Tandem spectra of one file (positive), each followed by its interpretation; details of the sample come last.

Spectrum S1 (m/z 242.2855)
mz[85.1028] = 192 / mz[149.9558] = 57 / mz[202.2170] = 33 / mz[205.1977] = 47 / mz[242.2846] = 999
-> Composition C16H36N+; not identified further. A better scan would help confirm this. Observed at 9.1 min.

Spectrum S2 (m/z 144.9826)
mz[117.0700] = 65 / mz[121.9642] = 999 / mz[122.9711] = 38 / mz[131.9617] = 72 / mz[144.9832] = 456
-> Reads as inorganic or metal-containing ion. Observed at 8.8 min.

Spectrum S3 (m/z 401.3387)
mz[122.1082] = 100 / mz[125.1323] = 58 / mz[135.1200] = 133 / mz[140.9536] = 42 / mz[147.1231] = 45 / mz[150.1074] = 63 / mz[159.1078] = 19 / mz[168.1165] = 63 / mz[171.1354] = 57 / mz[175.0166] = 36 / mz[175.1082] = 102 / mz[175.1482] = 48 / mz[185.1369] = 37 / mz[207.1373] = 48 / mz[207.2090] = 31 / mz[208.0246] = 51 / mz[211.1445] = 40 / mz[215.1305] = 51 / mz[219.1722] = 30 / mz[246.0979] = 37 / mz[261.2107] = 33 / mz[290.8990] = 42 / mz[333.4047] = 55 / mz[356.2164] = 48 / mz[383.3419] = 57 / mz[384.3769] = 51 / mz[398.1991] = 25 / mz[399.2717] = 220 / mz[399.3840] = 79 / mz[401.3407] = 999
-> Tentative composition C27H45O2+. A better scan would help confirm this. Observed at 7.1 min.

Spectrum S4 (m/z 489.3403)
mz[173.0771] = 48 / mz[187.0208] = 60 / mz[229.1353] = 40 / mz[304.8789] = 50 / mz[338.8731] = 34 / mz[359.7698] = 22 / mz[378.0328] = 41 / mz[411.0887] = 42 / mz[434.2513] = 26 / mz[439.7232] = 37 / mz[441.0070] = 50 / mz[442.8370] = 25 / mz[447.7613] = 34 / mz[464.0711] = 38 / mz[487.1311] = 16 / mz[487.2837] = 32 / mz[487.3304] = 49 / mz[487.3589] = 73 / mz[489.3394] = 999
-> Composition C24H50NaO8+; not identified further. This ion alone may not settle the call. Observed at 4.1 min.

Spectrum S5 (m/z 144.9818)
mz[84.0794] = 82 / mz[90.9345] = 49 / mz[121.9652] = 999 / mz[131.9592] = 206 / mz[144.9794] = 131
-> Tentative composition C2H7ClO3P+. Some main peaks are unassigned, so the spectrum may be mixed. Observed at 8.2 min.

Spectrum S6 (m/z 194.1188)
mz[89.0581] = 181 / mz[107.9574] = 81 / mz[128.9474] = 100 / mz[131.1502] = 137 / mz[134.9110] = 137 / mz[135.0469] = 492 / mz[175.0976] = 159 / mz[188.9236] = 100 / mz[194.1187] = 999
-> Composition C11H16NO2+; not identified further. A better scan would help confirm this. Observed at 2.1 min.

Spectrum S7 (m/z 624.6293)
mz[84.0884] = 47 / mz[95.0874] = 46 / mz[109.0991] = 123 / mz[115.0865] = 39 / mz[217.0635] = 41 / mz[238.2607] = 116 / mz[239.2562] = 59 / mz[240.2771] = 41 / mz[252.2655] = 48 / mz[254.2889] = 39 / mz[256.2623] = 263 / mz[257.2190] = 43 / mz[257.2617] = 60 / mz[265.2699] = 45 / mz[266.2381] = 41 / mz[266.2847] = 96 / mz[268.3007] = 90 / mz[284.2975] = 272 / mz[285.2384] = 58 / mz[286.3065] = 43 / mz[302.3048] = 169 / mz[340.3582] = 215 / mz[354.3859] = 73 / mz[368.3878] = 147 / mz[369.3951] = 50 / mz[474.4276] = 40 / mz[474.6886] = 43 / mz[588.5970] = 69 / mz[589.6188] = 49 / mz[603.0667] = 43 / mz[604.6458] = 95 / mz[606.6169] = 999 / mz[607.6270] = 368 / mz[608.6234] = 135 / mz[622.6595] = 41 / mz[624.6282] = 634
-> Tentatively the lipid Cer 40:0;O2 (C40H81NO3, [M+H]+). Observed at 9.0 min.
Peak assignments: 624.6282: C40H82NO3+ (precursor) | 606.6169: C40H80NO2+ | 368.3878: C24H50NO+ | 340.3582: C22H46NO+ | 302.3048: C18H40NO2+ | 268.3007: C18H38N+ | 266.2847: C18H36N+ | 256.2623: C16H34NO+

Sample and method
Acquired on: maXis
Method: RP C18 LC-MS/MS positive, maXis qTOF
Run type: blank
Title: AMG 500 antibiotics 09222016
